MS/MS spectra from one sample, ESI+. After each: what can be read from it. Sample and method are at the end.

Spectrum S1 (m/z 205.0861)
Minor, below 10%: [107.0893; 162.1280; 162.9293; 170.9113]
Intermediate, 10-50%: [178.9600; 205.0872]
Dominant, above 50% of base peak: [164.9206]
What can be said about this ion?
Reads as inorganic or metal-containing ion. A better scan would help confirm this. RT = 1.2 min

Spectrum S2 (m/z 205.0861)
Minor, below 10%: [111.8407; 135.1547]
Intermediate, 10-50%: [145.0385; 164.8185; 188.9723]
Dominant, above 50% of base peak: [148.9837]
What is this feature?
Tentative composition C12H13O3+. A better scan would help confirm this. Much of the strong signal is not assigned to this ion. RT = 1.2 min

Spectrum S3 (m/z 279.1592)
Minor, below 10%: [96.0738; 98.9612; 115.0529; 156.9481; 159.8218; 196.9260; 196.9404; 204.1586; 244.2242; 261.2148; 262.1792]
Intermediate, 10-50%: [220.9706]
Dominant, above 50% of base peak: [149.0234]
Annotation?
Likely formula C16H22O4 ([M+H]+, ion C16H23O4+). Class: Benzene and substituted derivatives. A better scan would help confirm this. RT = 1.3 min.
Peak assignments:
  149.0234 C8H5O3+
Possible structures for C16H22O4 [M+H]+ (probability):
  Dibutyl phthalate, CCCCOC(=O)c1ccccc1C(=O)OCCCC (0.30)
  Diisobutyl phthalate, CC(C)COC(=O)c1ccccc1C(=O)OCC(C)C (0.10)
  MEHP, CCCCC(CC)COC(=O)c1ccccc1C(=O)O (0.07)
  Octyl hydrogen phthalate, CCCCCCCCOC(=O)c1ccccc1C(=O)O (0.05)
  none of these (0.48)

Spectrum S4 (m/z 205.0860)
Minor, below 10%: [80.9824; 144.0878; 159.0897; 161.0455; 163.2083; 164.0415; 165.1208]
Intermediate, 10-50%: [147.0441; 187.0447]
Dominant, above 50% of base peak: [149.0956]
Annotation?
Tentative composition C12H13O3+. A better scan would help confirm this. RT = 1.4 min.
Peak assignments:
  149.0956 C10H13O+ (loss of C2O2)
  147.0441 C9H7O2+ (loss of C3H6O)

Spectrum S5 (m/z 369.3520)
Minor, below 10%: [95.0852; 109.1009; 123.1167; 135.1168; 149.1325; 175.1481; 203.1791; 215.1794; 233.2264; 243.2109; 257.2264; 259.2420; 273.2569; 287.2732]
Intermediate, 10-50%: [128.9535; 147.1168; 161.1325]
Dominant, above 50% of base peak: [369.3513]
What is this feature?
[M+H-H2O]+ of C27H46O; best candidate, uncertain: Cholesterol, CC(C)CCCC(C)C1CCC2C3CC=C4CC(O)CCC4(C)C3CCC12C. RT = 1.6 min.
Peak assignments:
  369.3513 C27H45+ precursor
  287.2732 C21H35+ (loss of C6H10)
  273.2569 C20H33+ (loss of C7H12)
  259.2420 C19H31+
  257.2264 C19H29+
  243.2109 C18H27+
  233.2264 C17H29+
  215.1794 C16H23+
  203.1791 C15H23+
  175.1481 C13H19+
  161.1325 C12H17+
  149.1325 C11H17+
  147.1168 C11H15+
  135.1168 C10H15+
  123.1167 C9H15+
  109.1009 C8H13+
  95.0852 C7H11+
Possible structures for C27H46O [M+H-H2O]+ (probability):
  Cholesterol, CC(C)CCCC(C)C1CCC2C3CC=C4CC(O)CCC4(C)C3CCC12C (0.60)
  none of these (0.40)

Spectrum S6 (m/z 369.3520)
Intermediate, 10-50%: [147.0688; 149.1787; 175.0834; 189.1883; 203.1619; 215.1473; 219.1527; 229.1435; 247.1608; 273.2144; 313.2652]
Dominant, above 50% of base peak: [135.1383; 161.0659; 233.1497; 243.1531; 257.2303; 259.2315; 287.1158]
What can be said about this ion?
Ion formula C27H45+; adduct and structure open. A better scan would help confirm this. Much of the strong signal is not assigned to this ion. RT = 1.6 min

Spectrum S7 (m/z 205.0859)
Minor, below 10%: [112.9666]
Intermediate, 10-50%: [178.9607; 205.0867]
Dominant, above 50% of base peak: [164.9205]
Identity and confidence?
Reads as inorganic or metal-containing ion. A better scan would help confirm this. RT = 1.6 min

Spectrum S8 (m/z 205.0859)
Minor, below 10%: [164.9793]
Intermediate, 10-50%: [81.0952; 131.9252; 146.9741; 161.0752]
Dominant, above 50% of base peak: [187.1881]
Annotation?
Reads as inorganic or metal-containing ion. A better scan would help confirm this. RT = 1.7 min

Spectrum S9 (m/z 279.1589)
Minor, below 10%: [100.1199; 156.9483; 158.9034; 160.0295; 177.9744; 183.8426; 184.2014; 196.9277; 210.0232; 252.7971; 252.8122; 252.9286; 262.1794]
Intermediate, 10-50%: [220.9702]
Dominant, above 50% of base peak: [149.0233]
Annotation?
Likely formula C16H22O4 ([M+H]+, ion C16H23O4+). A better scan would help confirm this. RT = 1.7 min.
Peak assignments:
  149.0233 C8H5O3+
Possible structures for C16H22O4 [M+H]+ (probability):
  Dibutyl phthalate, CCCCOC(=O)c1ccccc1C(=O)OCCCC (0.30)
  Diisobutyl phthalate, CC(C)COC(=O)c1ccccc1C(=O)OCC(C)C (0.10)
  MEHP, CCCCC(CC)COC(=O)c1ccccc1C(=O)O (0.07)
  Octyl hydrogen phthalate, CCCCCCCCOC(=O)c1ccccc1C(=O)O (0.05)
  none of these (0.48)

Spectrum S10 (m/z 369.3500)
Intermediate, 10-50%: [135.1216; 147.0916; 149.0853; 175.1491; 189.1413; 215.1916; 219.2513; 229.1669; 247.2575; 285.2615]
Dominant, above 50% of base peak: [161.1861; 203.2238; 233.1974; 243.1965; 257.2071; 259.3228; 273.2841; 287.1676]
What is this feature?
Ion formula C27H45+; adduct and structure open. A better scan would help confirm this. Much of the strong signal is not assigned to this ion. RT = 1.8 min

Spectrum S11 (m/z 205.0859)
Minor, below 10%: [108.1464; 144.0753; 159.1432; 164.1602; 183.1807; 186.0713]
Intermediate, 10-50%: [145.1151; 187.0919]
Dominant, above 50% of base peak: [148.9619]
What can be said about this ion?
Tentative composition C12H13O3+. A better scan would help confirm this. Much of the strong signal is not assigned to this ion. RT = 1.9 min

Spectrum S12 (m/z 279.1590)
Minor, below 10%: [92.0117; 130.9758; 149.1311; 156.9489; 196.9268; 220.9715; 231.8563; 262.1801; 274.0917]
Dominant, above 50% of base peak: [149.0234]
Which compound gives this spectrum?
Likely formula C16H22O4 ([M+H]+, ion C16H23O4+). RT = 1.9 min.
Peak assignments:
  149.0234 C8H5O3+
Possible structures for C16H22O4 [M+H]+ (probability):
  Dibutyl phthalate, CCCCOC(=O)c1ccccc1C(=O)OCCCC (0.30)
  Diisobutyl phthalate, CC(C)COC(=O)c1ccccc1C(=O)OCC(C)C (0.11)
  MEHP, CCCCC(CC)COC(=O)c1ccccc1C(=O)O (0.08)
  Octyl hydrogen phthalate, CCCCCCCCOC(=O)c1ccccc1C(=O)O (0.05)
  none of these (0.46)

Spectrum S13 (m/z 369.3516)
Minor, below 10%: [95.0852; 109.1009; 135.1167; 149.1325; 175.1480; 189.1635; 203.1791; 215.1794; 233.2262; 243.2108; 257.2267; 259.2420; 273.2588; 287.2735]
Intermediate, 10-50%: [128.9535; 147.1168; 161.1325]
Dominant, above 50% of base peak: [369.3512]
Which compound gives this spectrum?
[M+H-H2O]+ of C27H46O; best candidate, uncertain: Cholesterol, CC(C)CCCC(C)C1CCC2C3CC=C4CC(O)CCC4(C)C3CCC12C. RT = 2.0 min.
Peak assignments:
  369.3512 C27H45+ precursor
  287.2735 C21H35+ (loss of C6H10)
  259.2420 C19H31+
  257.2267 C19H29+
  243.2108 C18H27+
  233.2262 C17H29+
  215.1794 C16H23+
  203.1791 C15H23+
  189.1635 C14H21+
  175.1480 C13H19+
  161.1325 C12H17+
  149.1325 C11H17+
  147.1168 C11H15+
  135.1167 C10H15+
  109.1009 C8H13+
  95.0852 C7H11+
Possible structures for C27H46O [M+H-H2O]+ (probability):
  Cholesterol, CC(C)CCCC(C)C1CCC2C3CC=C4CC(O)CCC4(C)C3CCC12C (0.60)
  none of these (0.40)

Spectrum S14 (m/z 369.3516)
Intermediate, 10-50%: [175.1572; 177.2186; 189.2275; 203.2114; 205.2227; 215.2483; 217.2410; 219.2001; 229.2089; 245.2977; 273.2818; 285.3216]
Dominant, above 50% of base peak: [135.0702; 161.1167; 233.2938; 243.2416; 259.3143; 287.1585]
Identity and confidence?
Ion formula C27H45+; adduct and structure open. A better scan would help confirm this. Much of the strong signal is not assigned to this ion. RT = 2.0 min

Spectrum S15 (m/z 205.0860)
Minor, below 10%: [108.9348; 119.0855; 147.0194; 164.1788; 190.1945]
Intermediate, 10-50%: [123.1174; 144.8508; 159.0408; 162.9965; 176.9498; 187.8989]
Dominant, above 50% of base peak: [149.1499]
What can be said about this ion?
Tentative composition C12H13O3+. A better scan would help confirm this. Much of the strong signal is not assigned to this ion. RT = 2.1 min

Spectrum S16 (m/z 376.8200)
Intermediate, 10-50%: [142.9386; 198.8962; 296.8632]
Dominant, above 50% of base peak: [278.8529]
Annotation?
Reads as inorganic or metal-containing ion. RT = 2.2 min

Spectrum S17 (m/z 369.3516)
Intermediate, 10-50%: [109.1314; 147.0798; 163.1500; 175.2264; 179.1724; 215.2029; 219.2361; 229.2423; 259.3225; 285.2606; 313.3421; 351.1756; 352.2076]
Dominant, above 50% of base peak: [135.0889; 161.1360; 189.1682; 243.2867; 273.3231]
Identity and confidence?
Ion formula C27H45+; adduct and structure open. A better scan would help confirm this. Much of the strong signal is not assigned to this ion. RT = 2.2 min

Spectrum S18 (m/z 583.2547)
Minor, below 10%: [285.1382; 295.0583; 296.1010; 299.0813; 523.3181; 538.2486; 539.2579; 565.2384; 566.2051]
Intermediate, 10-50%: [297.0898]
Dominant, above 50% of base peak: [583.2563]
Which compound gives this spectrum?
Tentative composition C33H35N4O6+. A better scan would help confirm this. RT = 2.3 min.
Peak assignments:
  583.2563 C33H35N4O6+ precursor
  299.0813 C19H11N2O2+
  297.0898 C21H13O2+

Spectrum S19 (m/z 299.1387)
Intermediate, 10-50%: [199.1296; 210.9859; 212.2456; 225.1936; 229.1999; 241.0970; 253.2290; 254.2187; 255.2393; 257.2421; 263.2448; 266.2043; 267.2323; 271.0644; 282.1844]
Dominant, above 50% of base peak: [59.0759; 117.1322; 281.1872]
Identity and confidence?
Tentative composition C17H19N2O3+. A better scan would help confirm this. Much of the strong signal is not assigned to this ion. RT = 2.3 min

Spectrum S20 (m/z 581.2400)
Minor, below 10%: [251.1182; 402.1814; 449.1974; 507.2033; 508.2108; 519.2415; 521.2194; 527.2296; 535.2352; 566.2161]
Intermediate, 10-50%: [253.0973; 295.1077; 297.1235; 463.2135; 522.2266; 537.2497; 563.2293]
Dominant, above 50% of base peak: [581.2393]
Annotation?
Likely formula C33H32N4O6 ([M+H]+, ion C33H33N4O6+). RT = 2.4 min.
Peak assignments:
  581.2393 C33H33N4O6+ precursor
  563.2293 C33H31N4O5+ (loss of H2O)
  537.2497 C32H33N4O4+ (loss of CO2)
  535.2352 C32H31N4O4+ (loss of CH2O2)
  527.2296 C30H31N4O5+ (loss of C3H2O)
  508.2108 C32H30NO5+ (loss of CH3N3O)
  507.2033 C30H27N4O4+ (loss of C3H6O2)
  463.2135 C29H27N4O2+
  449.1974 C28H25N4O2+
  402.1814 C24H24N3O3+
  297.1235 C17H17N2O3+
  295.1077 C17H15N2O3+
  253.0973 C15H13N2O2+
  251.1182 C16H15N2O+

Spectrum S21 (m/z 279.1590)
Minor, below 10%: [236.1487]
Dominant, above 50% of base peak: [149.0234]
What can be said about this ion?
Likely formula C16H22O4 ([M+H]+, ion C16H23O4+). RT = 2.4 min.
Peak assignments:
  149.0234 C8H5O3+
Possible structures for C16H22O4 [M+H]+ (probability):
  Dibutyl phthalate, CCCCOC(=O)c1ccccc1C(=O)OCCCC (0.18)
  Diisobutyl phthalate, CC(C)COC(=O)c1ccccc1C(=O)OCC(C)C (0.06)
  Octyl hydrogen phthalate, CCCCCCCCOC(=O)c1ccccc1C(=O)O (0.05)
  none of these (0.71)

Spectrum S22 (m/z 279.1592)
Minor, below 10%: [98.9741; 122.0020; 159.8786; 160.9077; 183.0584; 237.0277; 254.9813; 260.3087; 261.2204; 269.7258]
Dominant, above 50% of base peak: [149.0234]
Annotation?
Likely formula C16H22O4 ([M+H]+, ion C16H23O4+). A better scan would help confirm this. RT = 2.6 min.
Peak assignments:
  149.0234 C8H5O3+
Possible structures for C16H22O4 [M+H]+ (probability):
  Dibutyl phthalate, CCCCOC(=O)c1ccccc1C(=O)OCCCC (0.30)
  MEHP, CCCCC(CC)COC(=O)c1ccccc1C(=O)O (0.11)
  Octyl hydrogen phthalate, CCCCCCCCOC(=O)c1ccccc1C(=O)O (0.07)
  Diisobutyl phthalate, CC(C)COC(=O)c1ccccc1C(=O)OCC(C)C (0.06)
  none of these (0.46)

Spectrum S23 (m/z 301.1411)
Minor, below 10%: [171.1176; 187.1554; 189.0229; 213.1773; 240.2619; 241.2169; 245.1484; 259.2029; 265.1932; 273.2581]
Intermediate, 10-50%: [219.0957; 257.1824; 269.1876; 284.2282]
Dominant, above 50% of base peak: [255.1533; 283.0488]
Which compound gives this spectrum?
Tentative composition C16H22NaO4+. Another ion of the same compound would help confirm this. Much of the strong signal is not assigned to this ion. RT = 2.7 min

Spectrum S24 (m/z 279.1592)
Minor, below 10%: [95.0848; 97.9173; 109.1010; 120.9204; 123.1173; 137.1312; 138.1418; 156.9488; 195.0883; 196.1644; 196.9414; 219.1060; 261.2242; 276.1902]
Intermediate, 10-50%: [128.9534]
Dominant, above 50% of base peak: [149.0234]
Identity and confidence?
Likely formula C16H22O4 ([M+H]+, ion C16H23O4+). A better scan would help confirm this. RT = 2.8 min.
Peak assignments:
  149.0234 C8H5O3+
  123.1173 C9H15+
  109.1010 C8H13+
  95.0848 C7H11+
Possible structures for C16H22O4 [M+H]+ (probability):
  Dibutyl phthalate, CCCCOC(=O)c1ccccc1C(=O)OCCCC (0.29)
  Diisobutyl phthalate, CC(C)COC(=O)c1ccccc1C(=O)OCC(C)C (0.09)
  MEHP, CCCCC(CC)COC(=O)c1ccccc1C(=O)O (0.06)
  Octyl hydrogen phthalate, CCCCCCCCOC(=O)c1ccccc1C(=O)O (0.04)
  none of these (0.52)

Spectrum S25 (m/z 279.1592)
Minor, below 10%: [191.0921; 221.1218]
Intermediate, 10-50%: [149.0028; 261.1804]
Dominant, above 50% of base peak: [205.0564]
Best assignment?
Tentative composition C16H23O4+. A better scan would help confirm this. Much of the strong signal is not assigned to this ion. RT = 2.8 min

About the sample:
Acquired on: LTQ Velos ETD
Study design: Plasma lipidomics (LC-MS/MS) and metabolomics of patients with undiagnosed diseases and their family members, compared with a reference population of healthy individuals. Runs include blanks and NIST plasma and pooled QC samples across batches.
Method: LC-MS/MS lipidomics, positive mode
Run type: pooled QC
Data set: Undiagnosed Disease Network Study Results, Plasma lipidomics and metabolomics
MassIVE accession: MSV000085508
